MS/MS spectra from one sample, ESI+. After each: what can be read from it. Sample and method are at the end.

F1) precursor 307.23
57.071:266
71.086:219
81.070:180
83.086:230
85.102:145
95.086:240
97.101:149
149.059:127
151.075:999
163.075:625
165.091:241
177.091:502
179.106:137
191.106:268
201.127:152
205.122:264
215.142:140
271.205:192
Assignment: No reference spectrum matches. No confident formula. By mass alone: 97.101 C7H13+, 95.086 C7H11+, 83.086 C6H11+. Elutes at 55.2 min.

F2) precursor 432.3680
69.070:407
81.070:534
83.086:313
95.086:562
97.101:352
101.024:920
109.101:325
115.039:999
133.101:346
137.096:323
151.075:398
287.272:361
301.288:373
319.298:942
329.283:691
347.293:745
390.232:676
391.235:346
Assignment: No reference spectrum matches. No confident formula. By mass alone: 137.096 C9H13O+, 133.101 C10H13+, 115.039 C5H7O3+, 109.101 C8H13+, 101.024 C4H5O3+, 97.101 C7H13+, 95.086 C7H11+. Elutes at 55.2 min.

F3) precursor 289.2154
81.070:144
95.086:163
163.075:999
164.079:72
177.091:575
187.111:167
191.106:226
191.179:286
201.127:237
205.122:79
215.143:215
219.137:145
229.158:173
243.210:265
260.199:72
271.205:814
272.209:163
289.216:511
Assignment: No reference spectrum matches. No confident formula. By mass alone: 95.086 C7H11+. Elutes at 55.2 min.

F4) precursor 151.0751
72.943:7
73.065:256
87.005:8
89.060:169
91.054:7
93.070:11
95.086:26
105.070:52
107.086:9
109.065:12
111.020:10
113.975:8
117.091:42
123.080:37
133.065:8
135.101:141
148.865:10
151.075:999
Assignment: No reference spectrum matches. No confident formula. By mass alone: 123.080 C8H11O+, 105.070 C8H9+, 89.060 C4H9O2+. Elutes at 55.2 min.

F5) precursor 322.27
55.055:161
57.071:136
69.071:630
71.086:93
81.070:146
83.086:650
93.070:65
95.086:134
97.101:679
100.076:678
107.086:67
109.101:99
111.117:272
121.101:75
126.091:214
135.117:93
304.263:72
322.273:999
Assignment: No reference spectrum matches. No confident formula. By mass alone: 121.101 C9H13+, 111.117 C8H15+, 109.101 C8H13+, 107.086 C8H11+, 100.076 C5H10NO+, 97.101 C7H13+, 95.086 C7H11+, 93.070 C7H9+. Elutes at 55.5 min.

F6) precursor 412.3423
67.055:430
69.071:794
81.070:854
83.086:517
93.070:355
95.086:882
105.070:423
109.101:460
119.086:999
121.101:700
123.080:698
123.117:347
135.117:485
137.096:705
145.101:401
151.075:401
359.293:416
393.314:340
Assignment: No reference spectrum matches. No confident formula. By mass alone: 151.075 C9H11O2+, 145.101 C11H13+, 137.096 C9H13O+, 135.117 C10H15+, 123.117 C9H15+, 123.080 C8H11O+, 121.101 C9H13+, 119.086 C9H11+, 109.101 C8H13+, 105.070 C8H9+, 93.070 C7H9+. Elutes at 55.5 min.

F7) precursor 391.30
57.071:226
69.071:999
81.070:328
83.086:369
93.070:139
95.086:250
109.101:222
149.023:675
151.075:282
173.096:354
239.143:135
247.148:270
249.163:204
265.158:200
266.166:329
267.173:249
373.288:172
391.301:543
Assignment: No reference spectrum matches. No confident formula. By mass alone: 151.075 C9H11O2+, 109.101 C8H13+, 95.086 C7H11+, 93.070 C7H9+. Elutes at 55.5 min.

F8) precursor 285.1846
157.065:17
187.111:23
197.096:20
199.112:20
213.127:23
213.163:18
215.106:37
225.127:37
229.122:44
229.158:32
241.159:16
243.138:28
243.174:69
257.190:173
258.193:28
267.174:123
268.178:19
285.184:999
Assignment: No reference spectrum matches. No confident formula. Elutes at 55.6 min.

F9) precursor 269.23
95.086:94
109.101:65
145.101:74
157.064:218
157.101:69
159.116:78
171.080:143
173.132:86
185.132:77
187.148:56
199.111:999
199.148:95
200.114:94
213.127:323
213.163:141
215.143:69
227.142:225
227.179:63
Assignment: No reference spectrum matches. No confident formula. By mass alone: 109.101 C8H13+, 95.086 C7H11+. Elutes at 55.6 min.

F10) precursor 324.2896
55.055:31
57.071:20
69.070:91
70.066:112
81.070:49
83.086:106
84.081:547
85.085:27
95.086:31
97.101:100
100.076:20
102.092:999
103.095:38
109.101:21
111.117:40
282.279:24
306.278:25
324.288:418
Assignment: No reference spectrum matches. No confident formula. By mass alone: 102.092 C5H12NO+, 97.101 C7H13+. Elutes at 55.7 min.

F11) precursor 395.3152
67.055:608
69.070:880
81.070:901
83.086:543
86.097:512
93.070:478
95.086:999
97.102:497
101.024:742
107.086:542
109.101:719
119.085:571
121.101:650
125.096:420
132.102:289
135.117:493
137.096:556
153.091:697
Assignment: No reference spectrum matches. No confident formula. By mass alone: 137.096 C9H13O+, 135.117 C10H15+, 132.102 C6H14NO2+, 125.096 C8H13O+, 121.101 C9H13+, 119.085 C9H11+, 109.101 C8H13+, 107.086 C8H11+, 101.024 C4H5O3+, 97.102 C7H13+, 95.086 C7H11+. Elutes at 55.8 min.

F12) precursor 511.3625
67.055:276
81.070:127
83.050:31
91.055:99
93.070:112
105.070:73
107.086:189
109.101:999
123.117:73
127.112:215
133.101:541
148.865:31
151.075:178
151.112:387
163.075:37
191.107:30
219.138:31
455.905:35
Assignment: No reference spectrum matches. No confident formula. By mass alone: 151.112 C10H15O+, 151.075 C9H11O2+, 133.101 C10H13+, 127.112 C8H15O+, 123.117 C9H15+, 109.101 C8H13+, 107.086 C8H11+, 105.070 C8H9+. Elutes at 55.8 min.

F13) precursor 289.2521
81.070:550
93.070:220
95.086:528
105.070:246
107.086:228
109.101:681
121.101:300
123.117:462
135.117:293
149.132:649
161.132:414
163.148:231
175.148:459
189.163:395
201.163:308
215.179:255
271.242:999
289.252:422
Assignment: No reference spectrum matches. No confident formula. By mass alone: 163.148 C12H19+, 161.132 C12H17+, 149.132 C11H17+, 135.117 C10H15+, 123.117 C9H15+, 121.101 C9H13+, 109.101 C8H13+, 107.086 C8H11+, 105.070 C8H9+. Elutes at 55.8 min.

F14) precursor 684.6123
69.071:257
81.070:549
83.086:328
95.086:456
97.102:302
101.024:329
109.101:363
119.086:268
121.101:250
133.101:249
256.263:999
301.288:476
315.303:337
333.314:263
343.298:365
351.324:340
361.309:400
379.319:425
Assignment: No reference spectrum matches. No confident formula. By mass alone: 133.101 C10H13+, 121.101 C9H13+, 119.086 C9H11+, 109.101 C8H13+, 101.024 C4H5O3+, 97.102 C7H13+, 95.086 C7H11+. Elutes at 55.9 min.

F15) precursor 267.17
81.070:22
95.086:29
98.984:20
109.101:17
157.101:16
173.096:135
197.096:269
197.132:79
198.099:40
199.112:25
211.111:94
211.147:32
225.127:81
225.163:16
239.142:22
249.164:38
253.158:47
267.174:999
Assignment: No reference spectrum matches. No confident formula. By mass alone: 157.101 C12H13+, 109.101 C8H13+, 95.086 C7H11+. Elutes at 55.9 min.

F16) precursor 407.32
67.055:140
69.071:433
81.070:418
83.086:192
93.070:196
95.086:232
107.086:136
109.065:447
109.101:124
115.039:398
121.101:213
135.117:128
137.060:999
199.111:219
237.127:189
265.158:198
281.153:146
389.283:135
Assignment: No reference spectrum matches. No confident formula. By mass alone: 137.060 C8H9O2+, 135.117 C10H15+, 121.101 C9H13+, 115.039 C5H7O3+, 109.101 C8H13+, 109.065 C7H9O+, 107.086 C8H11+, 93.070 C7H9+. Elutes at 56.0 min.

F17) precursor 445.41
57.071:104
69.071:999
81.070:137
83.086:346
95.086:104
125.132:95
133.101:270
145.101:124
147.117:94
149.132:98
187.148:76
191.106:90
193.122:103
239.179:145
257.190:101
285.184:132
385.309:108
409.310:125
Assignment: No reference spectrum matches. No confident formula. By mass alone: 149.132 C11H17+, 147.117 C11H15+, 145.101 C11H13+, 133.101 C10H13+, 125.132 C9H17+. Elutes at 56.0 min.

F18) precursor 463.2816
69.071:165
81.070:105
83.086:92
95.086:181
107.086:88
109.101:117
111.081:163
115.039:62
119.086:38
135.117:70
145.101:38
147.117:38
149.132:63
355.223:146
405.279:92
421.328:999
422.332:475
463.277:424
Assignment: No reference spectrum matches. No confident formula. By mass alone: 149.132 C11H17+, 135.117 C10H15+, 115.039 C5H7O3+, 111.081 C7H11O+, 109.101 C8H13+, 107.086 C8H11+, 95.086 C7H11+. Elutes at 56.0 min.

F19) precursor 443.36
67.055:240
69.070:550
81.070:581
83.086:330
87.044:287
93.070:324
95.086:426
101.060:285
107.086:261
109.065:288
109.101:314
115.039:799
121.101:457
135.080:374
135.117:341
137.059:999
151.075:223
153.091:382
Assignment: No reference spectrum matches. No confident formula. By mass alone: 151.075 C9H11O2+, 137.059 C8H9O2+, 135.117 C10H15+, 135.080 C9H11O+, 121.101 C9H13+, 115.039 C5H7O3+, 109.101 C8H13+, 109.065 C7H9O+, 107.086 C8H11+, 101.060 C5H9O2+, 95.086 C7H11+, 93.070 C7H9+. Elutes at 56.0 min.

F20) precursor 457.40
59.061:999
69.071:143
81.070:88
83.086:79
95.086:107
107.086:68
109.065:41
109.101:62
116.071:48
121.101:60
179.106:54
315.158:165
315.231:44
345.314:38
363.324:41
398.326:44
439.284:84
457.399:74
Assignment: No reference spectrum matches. No confident formula. By mass alone: 121.101 C9H13+, 109.101 C8H13+, 107.086 C8H11+, 95.086 C7H11+. Elutes at 56.1 min.

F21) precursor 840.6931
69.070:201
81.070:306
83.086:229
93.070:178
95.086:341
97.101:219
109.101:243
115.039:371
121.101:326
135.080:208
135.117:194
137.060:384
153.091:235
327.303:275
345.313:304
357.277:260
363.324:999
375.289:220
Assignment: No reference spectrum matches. No confident formula. By mass alone: 153.091 C9H13O2+, 137.060 C8H9O2+, 135.117 C10H15+, 135.080 C9H11O+, 121.101 C9H13+, 115.039 C5H7O3+, 109.101 C8H13+, 97.101 C7H13+, 95.086 C7H11+, 93.070 C7H9+. Elutes at 56.1 min.

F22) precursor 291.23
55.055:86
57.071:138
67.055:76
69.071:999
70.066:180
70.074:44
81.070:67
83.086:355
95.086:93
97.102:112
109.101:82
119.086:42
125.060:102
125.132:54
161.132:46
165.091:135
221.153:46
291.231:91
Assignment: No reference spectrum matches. No confident formula. By mass alone: 125.132 C9H17+, 125.060 C7H9O2+, 109.101 C8H13+, 97.102 C7H13+. Elutes at 56.1 min.

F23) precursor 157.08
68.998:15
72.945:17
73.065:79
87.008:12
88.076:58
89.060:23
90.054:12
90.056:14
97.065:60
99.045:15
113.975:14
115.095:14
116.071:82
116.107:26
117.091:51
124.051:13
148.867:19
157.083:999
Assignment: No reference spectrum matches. No confident formula. Elutes at 56.1 min.

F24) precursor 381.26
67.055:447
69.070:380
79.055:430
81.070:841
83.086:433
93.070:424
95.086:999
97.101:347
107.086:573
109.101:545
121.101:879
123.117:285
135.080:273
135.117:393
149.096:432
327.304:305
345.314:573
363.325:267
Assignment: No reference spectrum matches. No confident formula. By mass alone: 149.096 C10H13O+, 135.117 C10H15+, 135.080 C9H11O+, 123.117 C9H15+, 121.101 C9H13+, 109.101 C8H13+, 107.086 C8H11+, 97.101 C7H13+, 95.086 C7H11+, 93.070 C7H9+. Elutes at 56.1 min.

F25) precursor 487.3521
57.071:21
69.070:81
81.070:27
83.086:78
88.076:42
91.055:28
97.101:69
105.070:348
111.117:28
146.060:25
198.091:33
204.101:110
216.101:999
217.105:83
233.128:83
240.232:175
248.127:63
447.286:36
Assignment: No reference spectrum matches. No confident formula. By mass alone: 105.070 C8H9+, 97.101 C7H13+. Elutes at 56.2 min.

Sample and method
Organism: Aspergillus wentii
Instrument: Q Exactive
Study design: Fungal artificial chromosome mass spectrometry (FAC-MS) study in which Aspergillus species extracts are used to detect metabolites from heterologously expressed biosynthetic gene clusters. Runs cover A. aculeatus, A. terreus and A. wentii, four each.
Title: FAC-MS A terreus
Repository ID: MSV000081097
